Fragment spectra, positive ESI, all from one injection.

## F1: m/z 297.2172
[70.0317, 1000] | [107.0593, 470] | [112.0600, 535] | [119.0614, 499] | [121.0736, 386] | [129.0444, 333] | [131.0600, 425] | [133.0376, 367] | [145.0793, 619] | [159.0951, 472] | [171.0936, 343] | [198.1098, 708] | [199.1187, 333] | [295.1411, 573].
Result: Formula: undetermined. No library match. Observed at 3.4 min.

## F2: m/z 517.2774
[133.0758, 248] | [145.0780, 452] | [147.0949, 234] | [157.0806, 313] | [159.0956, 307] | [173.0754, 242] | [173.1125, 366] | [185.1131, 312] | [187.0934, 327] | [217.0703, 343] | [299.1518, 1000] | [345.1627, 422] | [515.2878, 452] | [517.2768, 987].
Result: Formula: undetermined. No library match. Observed at 3.6 min.

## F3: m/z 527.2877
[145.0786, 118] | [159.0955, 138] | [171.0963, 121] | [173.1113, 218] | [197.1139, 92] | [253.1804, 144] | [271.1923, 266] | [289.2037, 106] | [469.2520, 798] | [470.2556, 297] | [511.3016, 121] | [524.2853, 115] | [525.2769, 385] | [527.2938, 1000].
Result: Formula: undetermined. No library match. Observed at 3.7 min.

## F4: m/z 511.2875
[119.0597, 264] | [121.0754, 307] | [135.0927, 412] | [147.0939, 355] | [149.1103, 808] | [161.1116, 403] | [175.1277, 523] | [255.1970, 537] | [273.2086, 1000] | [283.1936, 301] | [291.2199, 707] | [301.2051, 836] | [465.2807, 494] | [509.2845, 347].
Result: Neutral losses: CH2O2 to 465.2807. Formula: undetermined. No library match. Observed at 4.2 min.

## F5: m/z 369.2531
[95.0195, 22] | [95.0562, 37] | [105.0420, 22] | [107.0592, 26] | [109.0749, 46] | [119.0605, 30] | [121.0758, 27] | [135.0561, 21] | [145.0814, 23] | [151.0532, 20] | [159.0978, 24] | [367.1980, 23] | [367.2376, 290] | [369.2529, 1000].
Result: Fragments with one fitting formula: 121.0758 C7H9N2+, 119.0605 C7H7N2+. Formula: undetermined. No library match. Observed at 4.3 min.

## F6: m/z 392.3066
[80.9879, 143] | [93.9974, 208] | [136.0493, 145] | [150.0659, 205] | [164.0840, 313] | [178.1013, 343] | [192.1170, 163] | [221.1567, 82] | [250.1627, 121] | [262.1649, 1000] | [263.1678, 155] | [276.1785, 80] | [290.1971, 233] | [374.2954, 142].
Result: Neutral losses: H2O to 374.2954. Fragments with one fitting formula: 150.0659 C7H8N3O+. Formula: undetermined. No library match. Observed at 5.7 min.

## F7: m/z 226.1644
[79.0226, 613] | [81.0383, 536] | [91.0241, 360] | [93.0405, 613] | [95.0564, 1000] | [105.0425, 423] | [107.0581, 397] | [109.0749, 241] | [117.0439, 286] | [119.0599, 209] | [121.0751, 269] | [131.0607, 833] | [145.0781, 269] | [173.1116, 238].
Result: Formula: undetermined. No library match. Observed at 6.2 min.

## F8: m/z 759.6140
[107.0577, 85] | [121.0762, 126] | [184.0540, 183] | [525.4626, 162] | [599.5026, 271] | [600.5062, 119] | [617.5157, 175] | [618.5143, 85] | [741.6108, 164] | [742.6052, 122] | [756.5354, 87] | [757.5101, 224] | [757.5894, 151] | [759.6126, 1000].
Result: Fragments with one fitting formula: 121.0762 C7H9N2+. Formula: undetermined. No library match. Observed at 7.2 min.

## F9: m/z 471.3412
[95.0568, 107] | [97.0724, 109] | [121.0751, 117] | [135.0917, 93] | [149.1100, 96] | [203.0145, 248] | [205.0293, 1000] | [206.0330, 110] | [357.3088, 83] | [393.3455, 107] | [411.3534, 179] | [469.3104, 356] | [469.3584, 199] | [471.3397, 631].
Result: Fragments with one fitting formula: 135.0917 C8H11N2+. Formula: undetermined. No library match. Observed at 7.2 min.

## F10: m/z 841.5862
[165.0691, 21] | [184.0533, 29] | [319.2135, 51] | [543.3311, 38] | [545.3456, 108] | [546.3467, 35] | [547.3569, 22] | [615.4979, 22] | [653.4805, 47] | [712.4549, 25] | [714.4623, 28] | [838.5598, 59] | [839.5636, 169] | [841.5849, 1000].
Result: Formula: undetermined. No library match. Observed at 7.2 min.

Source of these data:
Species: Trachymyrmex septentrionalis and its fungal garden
Instrument: impact HD
Latitude and longitude as deposited: 39.87 N, 74.53 W
Extract: dichloromethane:methanol 2:1
Material: fungus garden
Study: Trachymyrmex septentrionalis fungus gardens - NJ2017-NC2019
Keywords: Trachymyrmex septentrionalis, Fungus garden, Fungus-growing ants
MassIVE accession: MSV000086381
